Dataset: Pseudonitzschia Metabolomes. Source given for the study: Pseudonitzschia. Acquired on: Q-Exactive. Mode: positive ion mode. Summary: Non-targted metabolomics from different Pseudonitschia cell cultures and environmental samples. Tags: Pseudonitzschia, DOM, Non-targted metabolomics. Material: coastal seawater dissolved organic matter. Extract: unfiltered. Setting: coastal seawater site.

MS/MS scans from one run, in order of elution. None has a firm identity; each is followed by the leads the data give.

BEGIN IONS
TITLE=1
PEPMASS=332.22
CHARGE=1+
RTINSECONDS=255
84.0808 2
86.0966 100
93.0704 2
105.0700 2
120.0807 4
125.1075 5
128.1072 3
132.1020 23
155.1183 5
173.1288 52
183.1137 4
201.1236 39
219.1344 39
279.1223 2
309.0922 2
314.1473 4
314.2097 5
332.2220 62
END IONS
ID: Small ions: 173.1288 C8H17N2O2+, 155.1183 C8H15N2O+, 132.1020 C6H14NO2+, 86.0966 C5H12N+.

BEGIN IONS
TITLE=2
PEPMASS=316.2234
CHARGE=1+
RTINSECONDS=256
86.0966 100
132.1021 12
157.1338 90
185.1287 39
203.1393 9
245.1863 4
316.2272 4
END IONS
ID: Small ions: 157.1338 C8H17N2O+, 132.1021 C6H14NO2+, 86.0966 C5H12N+.

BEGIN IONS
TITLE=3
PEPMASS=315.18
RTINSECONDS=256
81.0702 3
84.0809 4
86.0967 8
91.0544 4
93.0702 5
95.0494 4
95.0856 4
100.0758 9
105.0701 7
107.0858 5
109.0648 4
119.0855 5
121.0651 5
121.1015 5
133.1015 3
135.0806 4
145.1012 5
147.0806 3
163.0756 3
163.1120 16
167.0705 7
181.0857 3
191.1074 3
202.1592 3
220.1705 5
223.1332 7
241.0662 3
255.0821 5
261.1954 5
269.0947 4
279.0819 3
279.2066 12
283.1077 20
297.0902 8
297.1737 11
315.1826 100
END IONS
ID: Small ions: 163.1120 C11H15O+, 135.0806 C9H11O+, 133.1015 C10H13+, 121.1015 C9H13+, 121.0651 C8H9O+, 119.0855 C9H11+, 109.0648 C7H9O+, 107.0858 C8H11+, 105.0701 C8H9+, 100.0758 C5H10NO+, 95.0856 C7H11+, 95.0494 C6H7O+, 93.0702 C7H9+, 91.0544 C7H7+, 86.0967 C5H12N+, 84.0809 C5H10N+, 81.0702 C6H9+.

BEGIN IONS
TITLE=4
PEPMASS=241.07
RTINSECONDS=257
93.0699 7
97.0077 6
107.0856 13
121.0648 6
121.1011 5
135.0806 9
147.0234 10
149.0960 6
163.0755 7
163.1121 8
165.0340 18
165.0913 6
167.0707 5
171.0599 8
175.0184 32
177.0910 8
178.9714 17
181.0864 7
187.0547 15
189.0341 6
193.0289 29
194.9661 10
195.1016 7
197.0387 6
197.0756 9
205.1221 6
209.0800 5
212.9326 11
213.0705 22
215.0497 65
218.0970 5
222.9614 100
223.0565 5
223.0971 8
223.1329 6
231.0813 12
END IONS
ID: Small ions: 135.0806 C9H11O+, 121.0648 C8H9O+, 107.0856 C8H11+, 93.0699 C7H9+.

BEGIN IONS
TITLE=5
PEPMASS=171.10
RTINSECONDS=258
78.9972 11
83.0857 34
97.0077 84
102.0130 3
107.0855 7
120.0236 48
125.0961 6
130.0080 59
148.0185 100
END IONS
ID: Small ions: 125.0961 C8H13O+, 107.0855 C8H11+, 83.0857 C6H11+.

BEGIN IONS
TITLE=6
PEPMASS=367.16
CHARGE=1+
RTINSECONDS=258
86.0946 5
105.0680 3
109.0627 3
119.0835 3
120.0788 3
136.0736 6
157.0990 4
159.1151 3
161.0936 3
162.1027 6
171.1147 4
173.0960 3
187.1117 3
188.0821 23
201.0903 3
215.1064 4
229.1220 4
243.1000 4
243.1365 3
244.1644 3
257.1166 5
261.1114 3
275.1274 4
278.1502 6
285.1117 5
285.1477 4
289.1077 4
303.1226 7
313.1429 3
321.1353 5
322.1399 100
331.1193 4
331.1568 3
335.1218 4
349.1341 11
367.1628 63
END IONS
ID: Small ions: 162.1027 C9H12N3+.

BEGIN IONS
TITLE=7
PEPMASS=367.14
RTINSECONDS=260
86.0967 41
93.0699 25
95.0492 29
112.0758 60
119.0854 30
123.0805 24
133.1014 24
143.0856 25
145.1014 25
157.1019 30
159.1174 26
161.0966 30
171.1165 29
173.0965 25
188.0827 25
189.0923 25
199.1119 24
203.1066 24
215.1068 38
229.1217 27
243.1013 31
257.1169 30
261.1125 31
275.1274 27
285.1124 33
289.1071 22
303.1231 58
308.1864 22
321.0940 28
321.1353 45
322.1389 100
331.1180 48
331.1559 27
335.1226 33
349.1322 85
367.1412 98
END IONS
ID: Small ions: 171.1165 C13H15+, 159.1174 C12H15+, 157.1019 C12H13+, 145.1014 C11H13+, 143.0856 C11H11+, 133.1014 C10H13+, 123.0805 C8H11O+, 119.0854 C9H11+, 112.0758 C6H10NO+, 95.0492 C6H7O+, 93.0699 C7H9+, 86.0967 C5H12N+.

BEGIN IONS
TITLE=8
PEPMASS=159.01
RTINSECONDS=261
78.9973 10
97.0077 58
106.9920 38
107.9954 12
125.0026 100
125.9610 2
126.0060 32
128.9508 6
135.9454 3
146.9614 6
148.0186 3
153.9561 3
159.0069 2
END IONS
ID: Probably not a sample metabolite as such: calcium adduct ion, CaC6H5N3+. (p = 0.62)

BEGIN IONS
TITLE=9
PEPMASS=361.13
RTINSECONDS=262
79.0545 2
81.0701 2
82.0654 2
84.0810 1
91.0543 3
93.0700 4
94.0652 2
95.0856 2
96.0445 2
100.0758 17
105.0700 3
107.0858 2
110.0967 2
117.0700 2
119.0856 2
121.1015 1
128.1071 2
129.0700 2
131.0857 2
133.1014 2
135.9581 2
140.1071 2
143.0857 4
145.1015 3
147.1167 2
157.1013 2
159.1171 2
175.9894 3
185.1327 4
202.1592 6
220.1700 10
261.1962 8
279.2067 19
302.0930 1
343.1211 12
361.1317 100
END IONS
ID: Small ions: 159.1171 C12H15+, 157.1013 C12H13+, 147.1167 C11H15+, 145.1015 C11H13+, 143.0857 C11H11+, 140.1071 C8H14NO+, 133.1014 C10H13+, 131.0857 C10H11+, 129.0700 C10H9+, 128.1071 C7H14NO+, 121.1015 C9H13+, 119.0856 C9H11+, 117.0700 C9H9+, 110.0967 C7H12N+, 107.0858 C8H11+, 105.0700 C8H9+, 100.0758 C5H10NO+, 96.0445 C5H6NO+, 95.0856 C7H11+, 94.0652 C6H8N+, 93.0700 C7H9+, 91.0543 C7H7+, 84.0810 C5H10N+, 82.0654 C5H8N+, 81.0701 C6H9+, 79.0545 C6H7+.

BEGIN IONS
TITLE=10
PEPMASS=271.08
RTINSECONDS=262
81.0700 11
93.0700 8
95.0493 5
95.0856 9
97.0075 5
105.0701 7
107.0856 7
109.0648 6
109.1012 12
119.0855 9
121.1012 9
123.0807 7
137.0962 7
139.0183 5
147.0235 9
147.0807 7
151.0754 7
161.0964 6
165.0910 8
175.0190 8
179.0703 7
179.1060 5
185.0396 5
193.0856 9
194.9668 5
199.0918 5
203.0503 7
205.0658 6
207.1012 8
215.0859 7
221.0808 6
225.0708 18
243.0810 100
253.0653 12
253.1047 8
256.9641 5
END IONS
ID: Small ions: 137.0962 C9H13O+, 123.0807 C8H11O+, 119.0855 C9H11+, 109.1012 C8H13+, 109.0648 C7H9O+, 107.0856 C8H11+, 105.0701 C8H9+, 95.0856 C7H11+, 93.0700 C7H9+, 81.0700 C6H9+.

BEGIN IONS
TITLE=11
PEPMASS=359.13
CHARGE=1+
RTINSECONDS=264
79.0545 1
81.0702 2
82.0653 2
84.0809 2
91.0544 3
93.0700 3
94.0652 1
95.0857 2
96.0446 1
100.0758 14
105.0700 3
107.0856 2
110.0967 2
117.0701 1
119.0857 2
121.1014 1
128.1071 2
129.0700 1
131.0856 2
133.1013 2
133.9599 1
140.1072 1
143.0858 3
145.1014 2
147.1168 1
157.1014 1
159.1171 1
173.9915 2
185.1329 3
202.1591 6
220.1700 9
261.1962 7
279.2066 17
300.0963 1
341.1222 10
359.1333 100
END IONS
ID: Small ions: 159.1171 C12H15+, 157.1014 C12H13+, 147.1168 C11H15+, 145.1014 C11H13+, 143.0858 C11H11+, 140.1072 C8H14NO+, 133.1013 C10H13+, 131.0856 C10H11+, 129.0700 C10H9+, 128.1071 C7H14NO+, 121.1014 C9H13+, 119.0857 C9H11+, 117.0701 C9H9+, 110.0967 C7H12N+, 107.0856 C8H11+, 105.0700 C8H9+, 100.0758 C5H10NO+, 96.0446 C5H6NO+, 95.0857 C7H11+, 94.0652 C6H8N+, 93.0700 C7H9+, 91.0544 C7H7+, 84.0809 C5H10N+, 82.0653 C5H8N+, 81.0702 C6H9+, 79.0545 C6H7+.

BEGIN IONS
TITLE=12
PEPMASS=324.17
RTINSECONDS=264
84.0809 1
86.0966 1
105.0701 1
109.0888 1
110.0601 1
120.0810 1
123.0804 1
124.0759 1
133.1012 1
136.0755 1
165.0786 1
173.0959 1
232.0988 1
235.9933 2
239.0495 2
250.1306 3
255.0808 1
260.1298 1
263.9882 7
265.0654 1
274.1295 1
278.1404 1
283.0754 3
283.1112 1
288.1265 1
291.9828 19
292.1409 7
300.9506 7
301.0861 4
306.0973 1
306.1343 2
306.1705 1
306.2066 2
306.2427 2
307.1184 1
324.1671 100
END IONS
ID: Small ions: 120.0810 C8H10N+, 86.0966 C5H12N+.

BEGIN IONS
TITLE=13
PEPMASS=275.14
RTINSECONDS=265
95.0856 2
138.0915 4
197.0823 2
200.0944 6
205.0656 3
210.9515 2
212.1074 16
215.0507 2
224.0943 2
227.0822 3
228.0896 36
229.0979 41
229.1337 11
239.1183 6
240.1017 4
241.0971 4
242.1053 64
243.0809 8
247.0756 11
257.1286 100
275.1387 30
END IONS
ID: Unassigned.

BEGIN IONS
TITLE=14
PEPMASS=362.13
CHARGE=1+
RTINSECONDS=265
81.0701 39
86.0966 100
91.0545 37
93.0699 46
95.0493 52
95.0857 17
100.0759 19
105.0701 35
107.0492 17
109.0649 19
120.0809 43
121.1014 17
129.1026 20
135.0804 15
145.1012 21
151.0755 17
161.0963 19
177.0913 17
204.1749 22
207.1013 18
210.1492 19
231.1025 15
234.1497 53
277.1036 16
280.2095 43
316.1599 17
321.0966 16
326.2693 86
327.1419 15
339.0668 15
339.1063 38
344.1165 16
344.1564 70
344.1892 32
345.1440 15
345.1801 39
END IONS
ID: Small ions: 145.1012 C11H13+, 135.0804 C9H11O+, 129.1026 C6H13N2O+, 121.1014 C9H13+, 120.0809 C8H10N+, 109.0649 C7H9O+, 107.0492 C7H7O+, 105.0701 C8H9+, 100.0759 C5H10NO+, 95.0857 C7H11+, 95.0493 C6H7O+, 93.0699 C7H9+, 91.0545 C7H7+, 86.0966 C5H12N+, 81.0701 C6H9+.

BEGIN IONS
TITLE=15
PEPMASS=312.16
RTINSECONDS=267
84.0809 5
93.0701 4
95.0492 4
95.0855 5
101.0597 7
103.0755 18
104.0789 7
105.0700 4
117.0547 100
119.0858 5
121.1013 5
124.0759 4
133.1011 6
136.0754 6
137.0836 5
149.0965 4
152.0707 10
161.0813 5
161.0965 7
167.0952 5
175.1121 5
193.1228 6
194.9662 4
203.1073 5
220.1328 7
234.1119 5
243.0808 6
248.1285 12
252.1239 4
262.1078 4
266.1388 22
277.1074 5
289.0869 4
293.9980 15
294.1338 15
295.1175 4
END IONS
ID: Small ions: 152.0707 C8H10NO2+, 133.1011 C10H13+, 119.0858 C9H11+, 117.0547 C5H9O3+, 103.0755 C5H11O2+, 101.0597 C5H9O2+, 95.0855 C7H11+, 84.0809 C5H10N+.

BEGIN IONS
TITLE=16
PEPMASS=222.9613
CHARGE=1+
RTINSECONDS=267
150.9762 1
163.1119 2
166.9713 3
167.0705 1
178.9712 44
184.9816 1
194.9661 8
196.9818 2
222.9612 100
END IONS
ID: Reads as inorganic or metal-containing ion. (p = 0.80)
